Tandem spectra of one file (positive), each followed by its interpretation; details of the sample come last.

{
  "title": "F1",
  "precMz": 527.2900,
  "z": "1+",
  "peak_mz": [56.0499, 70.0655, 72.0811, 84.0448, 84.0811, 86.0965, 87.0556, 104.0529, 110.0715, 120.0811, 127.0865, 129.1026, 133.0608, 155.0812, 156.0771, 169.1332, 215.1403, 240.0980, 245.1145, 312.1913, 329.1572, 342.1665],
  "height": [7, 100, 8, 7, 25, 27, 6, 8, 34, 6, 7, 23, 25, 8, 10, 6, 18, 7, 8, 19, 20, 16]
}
Small ions: 156.0771 C6H10N3O2+, 127.0865 C6H11N2O+, 110.0715 C5H8N3+, 87.0556 C3H7N2O+, 86.0965 C5H12N+, 84.0811 C5H10N+, 84.0448 C4H6NO+, 72.0811 C4H10N+, 70.0655 C4H8N+, 56.0499 C3H6N+. Possible markers: 110.0715 (histidine immonium), 86.0965 (leucine or isoleucine immonium), 84.0811 (lysine or pipecolate immonium). Candidate ion formulas, none certain: C25H43N4O6S+ 0.20. tR 57 s.

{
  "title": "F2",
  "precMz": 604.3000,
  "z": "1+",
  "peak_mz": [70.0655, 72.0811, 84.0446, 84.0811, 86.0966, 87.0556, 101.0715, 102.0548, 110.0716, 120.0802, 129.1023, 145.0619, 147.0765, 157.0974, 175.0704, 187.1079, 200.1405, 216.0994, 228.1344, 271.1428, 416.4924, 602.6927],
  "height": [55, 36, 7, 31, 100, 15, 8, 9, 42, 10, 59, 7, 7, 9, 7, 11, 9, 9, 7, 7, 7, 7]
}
Small ions: 157.0974 C7H13N2O2+, 147.0765 C5H11N2O3+, 110.0716 C5H8N3+, 102.0548 C4H8NO2+, 101.0715 C4H9N2O+, 87.0556 C3H7N2O+, 86.0966 C5H12N+, 84.0811 C5H10N+, 84.0446 C4H6NO+, 72.0811 C4H10N+, 70.0655 C4H8N+. Possible markers: 110.0716 (histidine immonium), 86.0966 (leucine or isoleucine immonium), 84.0811 (lysine or pipecolate immonium). tR 68 s.

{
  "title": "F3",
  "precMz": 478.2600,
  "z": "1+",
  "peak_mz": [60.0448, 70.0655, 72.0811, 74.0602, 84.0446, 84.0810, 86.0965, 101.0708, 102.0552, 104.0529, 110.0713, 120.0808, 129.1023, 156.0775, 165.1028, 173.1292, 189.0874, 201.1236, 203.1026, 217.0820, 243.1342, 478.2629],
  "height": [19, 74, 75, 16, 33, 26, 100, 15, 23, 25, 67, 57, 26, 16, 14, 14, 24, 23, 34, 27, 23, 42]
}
Small ions: 165.1028 C9H13N2O+, 110.0713 C5H8N3+, 102.0552 C4H8NO2+, 101.0708 C4H9N2O+, 86.0965 C5H12N+, 84.0810 C5H10N+, 84.0446 C4H6NO+, 74.0602 C3H8NO+, 72.0811 C4H10N+, 70.0655 C4H8N+, 60.0448 C2H6NO+. Possible markers: 110.0713 (histidine immonium), 86.0965 (leucine or isoleucine immonium), 84.0810 (lysine or pipecolate immonium). tR 47 s.

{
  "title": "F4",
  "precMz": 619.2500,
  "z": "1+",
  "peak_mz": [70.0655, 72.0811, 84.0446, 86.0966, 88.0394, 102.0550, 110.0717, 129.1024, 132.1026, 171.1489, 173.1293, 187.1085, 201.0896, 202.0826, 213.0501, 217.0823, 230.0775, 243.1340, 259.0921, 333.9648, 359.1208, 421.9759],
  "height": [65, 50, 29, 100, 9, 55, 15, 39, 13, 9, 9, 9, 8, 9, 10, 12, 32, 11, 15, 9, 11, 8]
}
Small ions: 132.1026 C6H14NO2+, 102.0550 C4H8NO2+, 88.0394 C3H6NO2+, 86.0966 C5H12N+, 84.0446 C4H6NO+, 72.0811 C4H10N+, 70.0655 C4H8N+. Possible markers: 86.0966 (leucine or isoleucine immonium), 84.0446 (glutamate or glutamine fragment), 70.0655 (proline immonium). tR 57 s.

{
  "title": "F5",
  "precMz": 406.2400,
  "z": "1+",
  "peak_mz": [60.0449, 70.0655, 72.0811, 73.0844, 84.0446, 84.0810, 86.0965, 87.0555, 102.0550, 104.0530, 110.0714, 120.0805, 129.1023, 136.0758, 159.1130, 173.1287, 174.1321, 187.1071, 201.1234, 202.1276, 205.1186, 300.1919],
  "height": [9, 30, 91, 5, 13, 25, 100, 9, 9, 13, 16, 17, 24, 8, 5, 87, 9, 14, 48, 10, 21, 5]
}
Small ions: 173.1287 C8H17N2O2+, 136.0758 C8H10NO+, 110.0714 C5H8N3+, 102.0550 C4H8NO2+, 87.0555 C3H7N2O+, 86.0965 C5H12N+, 84.0810 C5H10N+, 84.0446 C4H6NO+, 72.0811 C4H10N+, 70.0655 C4H8N+, 60.0449 C2H6NO+. Possible markers: 110.0714 (histidine immonium), 86.0965 (leucine or isoleucine immonium), 84.0810 (lysine or pipecolate immonium). tR 52 s.

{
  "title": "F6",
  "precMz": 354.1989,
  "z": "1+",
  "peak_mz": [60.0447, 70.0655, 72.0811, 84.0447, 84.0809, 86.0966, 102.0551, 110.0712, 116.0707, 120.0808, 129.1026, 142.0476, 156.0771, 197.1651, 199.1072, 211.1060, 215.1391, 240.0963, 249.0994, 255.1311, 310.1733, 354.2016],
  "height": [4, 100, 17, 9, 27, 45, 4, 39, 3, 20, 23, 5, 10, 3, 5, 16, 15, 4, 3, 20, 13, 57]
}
Likely formula C15H29N3O5 ([M+Na]+, ion C15H29N3NaO5+). This ion alone may not settle the call. Confidence 0.84. tR 66 s.
Peak formulas, by exact mass: 70.0655: C4H8N+ | 72.0811: C4H10N+ | 84.0447: C4H6NO+ | 84.0809: C5H10N+ | 86.0966: C5H12N+ | 102.0551: C4H8NO2+ | 110.0712: C5H8N3+ | 142.0476: C4H9NNaO3+ | 156.0771: C6H10N3O2+ | 199.1072: C9H15N2O3+ | 211.1060: C8H16N2NaO3+ | 215.1391: C10H19N2O3+ | 255.1311: C10H20N2NaO4+ (loss of C5H9NO) | 310.1733: C13H25N3NaO4+ (loss of C2H4O) | 354.2016: C15H29N3NaO5+ (precursor)

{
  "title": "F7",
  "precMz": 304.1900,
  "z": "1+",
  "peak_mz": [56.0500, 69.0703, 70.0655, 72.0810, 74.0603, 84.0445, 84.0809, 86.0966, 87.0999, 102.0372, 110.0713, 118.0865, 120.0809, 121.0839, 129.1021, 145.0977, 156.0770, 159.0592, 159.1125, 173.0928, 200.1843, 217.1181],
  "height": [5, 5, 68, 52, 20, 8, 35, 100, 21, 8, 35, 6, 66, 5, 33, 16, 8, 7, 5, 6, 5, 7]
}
Small ions: 118.0865 C5H12NO2+, 110.0713 C5H8N3+, 86.0966 C5H12N+, 84.0809 C5H10N+, 84.0445 C4H6NO+, 74.0603 C3H8NO+, 72.0810 C4H10N+, 70.0655 C4H8N+, 69.0703 C5H9+, 56.0500 C3H6N+. Possible markers: 110.0713 (histidine immonium), 86.0966 (leucine or isoleucine immonium), 84.0809 (lysine or pipecolate immonium). Candidate ion formulas, none certain: C18H26NO3+ 0.42. tR 62 s.

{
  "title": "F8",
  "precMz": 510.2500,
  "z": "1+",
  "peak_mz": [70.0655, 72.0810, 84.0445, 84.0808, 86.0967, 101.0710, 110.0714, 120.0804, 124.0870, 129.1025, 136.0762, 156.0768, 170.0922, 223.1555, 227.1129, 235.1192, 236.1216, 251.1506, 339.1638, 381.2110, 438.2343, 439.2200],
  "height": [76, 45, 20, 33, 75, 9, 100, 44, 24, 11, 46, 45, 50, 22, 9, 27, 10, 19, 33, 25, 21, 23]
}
Small ions: 170.0922 C7H12N3O2+, 156.0768 C6H10N3O2+, 136.0762 C8H10NO+, 124.0870 C6H10N3+, 110.0714 C5H8N3+, 101.0710 C4H9N2O+, 86.0967 C5H12N+, 84.0808 C5H10N+, 84.0445 C4H6NO+, 72.0810 C4H10N+, 70.0655 C4H8N+. Possible markers: 136.0762 (tyrosine immonium), 110.0714 (histidine immonium), 86.0967 (leucine or isoleucine immonium). tR 43 s.

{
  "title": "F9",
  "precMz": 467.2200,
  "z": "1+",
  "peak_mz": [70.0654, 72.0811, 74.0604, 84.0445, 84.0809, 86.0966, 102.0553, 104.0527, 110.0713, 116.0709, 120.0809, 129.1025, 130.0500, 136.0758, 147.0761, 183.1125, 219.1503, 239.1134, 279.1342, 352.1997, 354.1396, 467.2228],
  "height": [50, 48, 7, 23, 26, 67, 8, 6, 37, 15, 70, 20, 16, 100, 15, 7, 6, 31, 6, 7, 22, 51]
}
Small ions: 147.0761 C5H11N2O3+, 136.0758 C8H10NO+, 130.0500 C5H8NO3+, 116.0709 C5H10NO2+, 110.0713 C5H8N3+, 102.0553 C4H8NO2+, 86.0966 C5H12N+, 84.0809 C5H10N+, 84.0445 C4H6NO+, 74.0604 C3H8NO+, 72.0811 C4H10N+, 70.0654 C4H8N+. Possible markers: 136.0758 (tyrosine immonium), 110.0713 (histidine immonium), 86.0966 (leucine or isoleucine immonium). tR 42 s.

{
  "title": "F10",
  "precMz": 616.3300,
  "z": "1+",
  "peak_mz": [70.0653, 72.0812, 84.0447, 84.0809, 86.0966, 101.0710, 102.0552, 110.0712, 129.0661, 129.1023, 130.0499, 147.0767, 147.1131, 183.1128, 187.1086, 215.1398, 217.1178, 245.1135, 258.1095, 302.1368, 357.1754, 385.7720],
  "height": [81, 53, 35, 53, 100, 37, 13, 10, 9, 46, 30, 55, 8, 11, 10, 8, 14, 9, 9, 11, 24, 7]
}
Best ion formula, uncertain: C26H46N7O10+. This ion alone may not settle the call. Confidence 0.73. tR 54 s.
Peak formulas, by exact mass: 70.0653: C4H8N+ | 72.0812: C4H10N+ | 84.0447: C4H6NO+ | 84.0809: C5H10N+ | 86.0966: C5H12N+ | 101.0710: C4H9N2O+ | 102.0552: C4H8NO2+ | 110.0712: C5H8N3+ | 129.0661: C5H9N2O2+ | 130.0499: C5H8NO3+ | 147.0767: C5H11N2O3+ | 147.1131: C6H15N2O2+ | 183.1128: C9H15N2O2+ | 187.1086: C8H15N2O3+ | 215.1398: C10H19N2O3+ | 217.1178: C9H17N2O4+ | 245.1135: C10H17N2O5+ | 302.1368: C13H16N7O2+ | 357.1754: C14H29O10+

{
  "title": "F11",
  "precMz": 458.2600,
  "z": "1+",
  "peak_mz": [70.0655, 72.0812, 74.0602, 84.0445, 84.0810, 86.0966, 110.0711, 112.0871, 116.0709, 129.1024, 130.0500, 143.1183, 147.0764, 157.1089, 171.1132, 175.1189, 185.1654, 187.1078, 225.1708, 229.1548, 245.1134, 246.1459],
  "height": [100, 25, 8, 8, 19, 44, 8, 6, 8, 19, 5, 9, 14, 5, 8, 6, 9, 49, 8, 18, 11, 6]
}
Small ions: 171.1132 C8H15N2O2+, 147.0764 C5H11N2O3+, 143.1183 C7H15N2O+, 130.0500 C5H8NO3+, 116.0709 C5H10NO2+, 112.0871 C5H10N3+, 110.0711 C5H8N3+, 86.0966 C5H12N+, 84.0810 C5H10N+, 84.0445 C4H6NO+, 74.0602 C3H8NO+, 72.0812 C4H10N+, 70.0655 C4H8N+. Possible markers: 86.0966 (leucine or isoleucine immonium), 84.0810 (lysine or pipecolate immonium), 70.0655 (proline immonium). tR 70 s.

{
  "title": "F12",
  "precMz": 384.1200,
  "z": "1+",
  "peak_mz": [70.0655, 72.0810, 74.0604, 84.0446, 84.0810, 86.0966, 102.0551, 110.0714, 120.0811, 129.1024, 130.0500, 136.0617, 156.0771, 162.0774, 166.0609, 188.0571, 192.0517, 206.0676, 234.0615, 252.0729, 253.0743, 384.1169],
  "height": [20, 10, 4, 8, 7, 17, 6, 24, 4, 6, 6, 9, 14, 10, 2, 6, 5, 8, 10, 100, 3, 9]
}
Small ions: 162.0774 C7H8N5+, 136.0617 C5H6N5+, 130.0500 C5H8NO3+, 110.0714 C5H8N3+, 102.0551 C4H8NO2+, 86.0966 C5H12N+, 84.0810 C5H10N+, 84.0446 C4H6NO+, 72.0810 C4H10N+, 70.0655 C4H8N+. Possible markers: 110.0714 (histidine immonium), 86.0966 (leucine or isoleucine immonium), 70.0655 (proline immonium). tR 52 s.

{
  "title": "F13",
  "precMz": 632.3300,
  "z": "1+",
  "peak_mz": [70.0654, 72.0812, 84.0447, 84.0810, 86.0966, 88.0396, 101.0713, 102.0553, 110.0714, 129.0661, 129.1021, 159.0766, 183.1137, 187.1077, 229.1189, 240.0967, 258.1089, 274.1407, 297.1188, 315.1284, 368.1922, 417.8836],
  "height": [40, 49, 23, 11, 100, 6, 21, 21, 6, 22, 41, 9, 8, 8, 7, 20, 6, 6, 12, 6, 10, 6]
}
Small ions: 159.0766 C6H11N2O3+, 129.0661 C5H9N2O2+, 110.0714 C5H8N3+, 102.0553 C4H8NO2+, 101.0713 C4H9N2O+, 88.0396 C3H6NO2+, 86.0966 C5H12N+, 84.0810 C5H10N+, 84.0447 C4H6NO+, 72.0812 C4H10N+, 70.0654 C4H8N+. Possible markers: 86.0966 (leucine or isoleucine immonium), 84.0447 (glutamate or glutamine fragment), 70.0654 (proline immonium). tR 64 s.

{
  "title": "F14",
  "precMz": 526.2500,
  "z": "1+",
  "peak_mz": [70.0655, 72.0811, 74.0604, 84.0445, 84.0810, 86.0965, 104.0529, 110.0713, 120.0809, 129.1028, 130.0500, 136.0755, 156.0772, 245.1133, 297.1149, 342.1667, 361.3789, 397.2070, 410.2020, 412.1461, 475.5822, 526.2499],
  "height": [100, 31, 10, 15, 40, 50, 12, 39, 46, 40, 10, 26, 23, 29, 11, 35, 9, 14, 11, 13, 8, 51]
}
Best ion formula, uncertain: C23H36N5O9+. This ion alone may not settle the call. Confidence 0.77. tR 55 s.
Peak formulas, by exact mass: 70.0655: C4H8N+ | 72.0811: C4H10N+ | 74.0604: C3H8NO+ | 84.0445: C4H6NO+ | 84.0810: C5H10N+ | 86.0965: C5H12N+ | 110.0713: C5H8N3+ | 130.0500: C5H8NO3+ | 136.0755: C8H10NO+ | 156.0772: C6H10N3O2+ | 245.1133: C10H17N2O5+ | 342.1667: C15H24N3O6+ | 397.2070: C18H29N4O6+ | 410.2020: C18H28N5O6+ | 412.1461: C16H22N5O8+ | 526.2499: C23H36N5O9+ (precursor)

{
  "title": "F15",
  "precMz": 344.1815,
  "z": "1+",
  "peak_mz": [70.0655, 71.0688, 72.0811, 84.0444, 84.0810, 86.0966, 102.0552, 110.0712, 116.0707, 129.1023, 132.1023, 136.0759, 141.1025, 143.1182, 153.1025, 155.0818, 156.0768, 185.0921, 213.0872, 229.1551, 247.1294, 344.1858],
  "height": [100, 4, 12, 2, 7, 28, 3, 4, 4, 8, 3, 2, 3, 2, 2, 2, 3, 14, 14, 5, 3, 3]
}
Tentatively Asp-Pro-Ile, CCC(C)C(NC(=O)C1CCCN1C(=O)C(N)CC(=O)O)C(=O)O or a related isomer (C15H25N3O6, [M+H]+). Confidence 0.52. tR 55 s.
Possible structures for C15H25N3O6 [M+H]+ (probability): Asp-Pro-Ile, CCC(C)C(NC(=O)C1CCCN1C(=O)C(N)CC(=O)O)C(=O)O (0.24) | Asp-Pro-Leu, CC(C)CC(NC(=O)C1CCCN1C(=O)C(N)CC(=O)O)C(=O)O (0.16) | something else (0.60)
Peak formulas, by exact mass: 70.0655: C4H8N+ | 72.0811: C4H10N+ | 84.0810: C5H10N+ | 86.0966: C5H12N+ | 110.0712: C5H8N3+ | 185.0921: C8H13N2O3+ | 213.0872: C9H13N2O4+ | 229.1551: C11H21N2O3+ | 344.1858: C15H26N3O6+ (precursor)

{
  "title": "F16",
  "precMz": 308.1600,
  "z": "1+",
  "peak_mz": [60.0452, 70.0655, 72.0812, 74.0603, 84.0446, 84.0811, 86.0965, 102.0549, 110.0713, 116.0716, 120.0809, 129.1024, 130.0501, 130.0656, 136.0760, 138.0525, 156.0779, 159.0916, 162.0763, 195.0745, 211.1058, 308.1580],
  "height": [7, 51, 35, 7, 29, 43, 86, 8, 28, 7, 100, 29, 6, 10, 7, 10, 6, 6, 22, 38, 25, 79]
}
Small ions: 162.0763 C6H12NO4+, 159.0916 C10H11N2+, 136.0760 C8H10NO+, 130.0656 C9H8N+, 130.0501 C5H8NO3+, 110.0713 C5H8N3+, 102.0549 C4H8NO2+, 86.0965 C5H12N+, 84.0811 C5H10N+, 84.0446 C4H6NO+, 74.0603 C3H8NO+, 72.0812 C4H10N+, 70.0655 C4H8N+. Possible markers: 110.0713 (histidine immonium), 86.0965 (leucine or isoleucine immonium), 84.0811 (lysine or pipecolate immonium). Candidate ion formulas, none certain: C15H22N3O4+ 0.35. tR 55 s.

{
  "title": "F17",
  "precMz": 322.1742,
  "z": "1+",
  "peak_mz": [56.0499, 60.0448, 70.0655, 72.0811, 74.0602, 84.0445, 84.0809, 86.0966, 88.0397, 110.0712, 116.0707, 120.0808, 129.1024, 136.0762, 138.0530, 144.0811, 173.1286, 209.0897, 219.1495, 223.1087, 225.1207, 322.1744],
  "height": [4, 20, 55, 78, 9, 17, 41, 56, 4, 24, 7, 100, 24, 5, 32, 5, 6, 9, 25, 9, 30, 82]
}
Best ion formula, uncertain: C16H24N3O4+. Confidence 0.72. tR 47 s.
Possible structures for C16H23N3O4 [M+H]+ (probability): Phe-Val-Gly, CC(C)C(NC(=O)C(N)Cc1ccccc1)C(=O)NCC(=O)O (0.15) | something else (0.85)
Peak formulas, by exact mass: 56.0499: C3H6N+ | 60.0448: C2H6NO+ | 70.0655: C4H8N+ | 72.0811: C4H10N+ | 74.0602: C3H8NO+ | 84.0445: C4H6NO+ | 84.0809: C5H10N+ | 86.0966: C5H12N+ | 88.0397: C3H6NO2+ | 110.0712: C5H8N3+ | 116.0707: C5H10NO2+ | 136.0762: C8H10NO+ | 144.0811: C10H10N+ | 173.1286: C8H17N2O2+ | 219.1495: C13H19N2O+ | 223.1087: C11H15N2O3+ (loss of C5H9NO) | 322.1744: C16H24N3O4+ (precursor)

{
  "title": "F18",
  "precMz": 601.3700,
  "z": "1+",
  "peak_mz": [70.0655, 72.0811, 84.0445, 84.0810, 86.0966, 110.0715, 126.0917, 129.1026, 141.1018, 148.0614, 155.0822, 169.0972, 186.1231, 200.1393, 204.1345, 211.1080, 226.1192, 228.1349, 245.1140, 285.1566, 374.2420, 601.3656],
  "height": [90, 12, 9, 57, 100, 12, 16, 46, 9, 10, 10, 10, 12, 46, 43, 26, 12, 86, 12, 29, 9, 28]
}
Likely formula C26H48N8O8 ([M+H]+, ion C26H49N8O8+). Confidence 0.84. tR 68 s.
Peak formulas, by exact mass: 70.0655: C4H8N+ | 72.0811: C4H10N+ | 84.0445: C4H6NO+ | 84.0810: C5H10N+ | 86.0966: C5H12N+ | 110.0715: C5H8N3+ | 126.0917: C7H12NO+ | 141.1018: C7H13N2O+ | 155.0822: C7H11N2O2+ | 169.0972: C8H13N2O2+ | 186.1231: C8H16N3O2+ | 200.1393: C9H18N3O2+ | 204.1345: C8H18N3O3+ | 211.1080: C10H15N2O3+ | 226.1192: C10H16N3O3+ | 228.1349: C10H18N3O3+ | 601.3656: C26H49N8O8+ (precursor)

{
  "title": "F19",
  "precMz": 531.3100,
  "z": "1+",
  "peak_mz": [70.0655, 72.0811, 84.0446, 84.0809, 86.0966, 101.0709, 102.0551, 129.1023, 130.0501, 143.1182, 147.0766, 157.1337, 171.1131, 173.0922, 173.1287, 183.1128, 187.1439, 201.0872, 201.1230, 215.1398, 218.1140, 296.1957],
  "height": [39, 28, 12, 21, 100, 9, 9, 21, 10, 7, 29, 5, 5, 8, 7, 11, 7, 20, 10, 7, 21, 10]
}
Best ion formula, uncertain: C26H47N2O7S+. The call may need more than this one scan. Confidence 0.55. tR 44 s.
Possible structures for C26H43NO7S [M+NH4]+ (probability): CC(CCC(=O)NCCS(=O)(=O)O)C1CCC2C3C(=O)C(O)C4CC(O)CCC4(C)C3CCC12C (in silico) (0.07) | 7-oxo-taurodeoxycholate, CC(CCC(=O)NCCS(=O)(=O)O)C1CCC2C3C(=O)CC4CC(O)CCC4(C)C3CC(O)C12C (0.05) | something else (0.88)
Peak formulas, by exact mass: 70.0655: C4H8N+ | 72.0811: C4H10N+ | 84.0446: C4H6NO+ | 84.0809: C5H10N+ | 86.0966: C5H12N+ | 101.0709: C4H9N2O+ | 102.0551: C4H8NO2+ | 130.0501: C5H8NO3+ | 143.1182: C7H15N2O+ | 147.0766: C5H11N2O3+ | 157.1337: C8H17N2O+ | 171.1131: C8H15N2O2+ | 173.0922: C7H13N2O3+ | 173.1287: C8H17N2O2+ | 183.1128: C9H15N2O2+ | 187.1439: C9H19N2O2+ | 201.0872: C8H13N2O4+ | 201.1230: C9H17N2O3+ | 215.1398: C10H19N2O3+

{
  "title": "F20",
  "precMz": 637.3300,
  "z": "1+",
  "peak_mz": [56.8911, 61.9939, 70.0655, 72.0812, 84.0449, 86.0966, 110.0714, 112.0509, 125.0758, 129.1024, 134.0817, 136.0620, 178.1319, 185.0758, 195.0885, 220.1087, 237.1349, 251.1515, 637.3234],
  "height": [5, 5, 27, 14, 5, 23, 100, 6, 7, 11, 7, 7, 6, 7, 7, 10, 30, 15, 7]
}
Small ions: 136.0620 C5H6N5+, 134.0817 C5H12NO3+, 112.0509 C4H6N3O+, 110.0714 C5H8N3+, 86.0966 C5H12N+, 84.0449 C4H6NO+, 72.0812 C4H10N+, 70.0655 C4H8N+. Possible markers: 110.0714 (histidine immonium), 86.0966 (leucine or isoleucine immonium), 70.0655 (proline immonium). tR 46 s.

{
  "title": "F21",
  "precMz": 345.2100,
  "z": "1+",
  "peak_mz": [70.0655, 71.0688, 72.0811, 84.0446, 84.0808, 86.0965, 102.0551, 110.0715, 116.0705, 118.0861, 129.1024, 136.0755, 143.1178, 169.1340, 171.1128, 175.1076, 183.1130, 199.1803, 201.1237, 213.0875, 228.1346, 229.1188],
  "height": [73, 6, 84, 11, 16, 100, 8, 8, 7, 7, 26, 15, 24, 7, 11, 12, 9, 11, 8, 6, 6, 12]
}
Small ions: 143.1178 C7H15N2O+, 118.0861 C5H12NO2+, 116.0705 C5H10NO2+, 110.0715 C5H8N3+, 102.0551 C4H8NO2+, 86.0965 C5H12N+, 84.0808 C5H10N+, 84.0446 C4H6NO+, 72.0811 C4H10N+, 70.0655 C4H8N+. Possible markers: 86.0965 (leucine or isoleucine immonium), 84.0808 (lysine or pipecolate immonium), 70.0655 (proline immonium). tR 49 s.

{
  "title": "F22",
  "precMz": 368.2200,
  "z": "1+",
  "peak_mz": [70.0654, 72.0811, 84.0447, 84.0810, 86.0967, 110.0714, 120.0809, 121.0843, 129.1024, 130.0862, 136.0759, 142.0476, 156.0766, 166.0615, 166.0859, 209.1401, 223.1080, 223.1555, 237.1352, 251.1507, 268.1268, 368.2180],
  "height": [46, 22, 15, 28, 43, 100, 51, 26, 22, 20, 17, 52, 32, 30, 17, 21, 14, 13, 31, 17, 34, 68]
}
Small ions: 156.0766 C6H10N3O2+, 136.0759 C8H10NO+, 130.0862 C6H12NO2+, 110.0714 C5H8N3+, 86.0967 C5H12N+, 84.0810 C5H10N+, 84.0447 C4H6NO+, 72.0811 C4H10N+, 70.0654 C4H8N+. Possible markers: 136.0759 (tyrosine immonium), 110.0714 (histidine immonium), 86.0967 (leucine or isoleucine immonium). tR 60 s.

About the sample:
Sample origin: Mus musculus
Mass spectrometer: Q Exactive
Run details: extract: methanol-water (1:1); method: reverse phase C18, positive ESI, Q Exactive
Data set: ABX 3D Mouse Plates 1-16
Keywords: 3DMouse
Accession: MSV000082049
